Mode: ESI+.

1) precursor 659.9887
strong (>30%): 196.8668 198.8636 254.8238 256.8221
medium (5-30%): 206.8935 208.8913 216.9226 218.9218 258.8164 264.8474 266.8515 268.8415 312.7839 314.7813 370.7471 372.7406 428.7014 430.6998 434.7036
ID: Reads as inorganic or metal-containing ion. Retention 15 s.

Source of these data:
Instrument: maXis
Sample metadata: material: synthetic acyl ester mixture with fatty acid C18:0; run type: standard; method: LC-MS/MS, maXis Q-ToF, positive mode
Data set: Synthetic mixtures of acyl esters
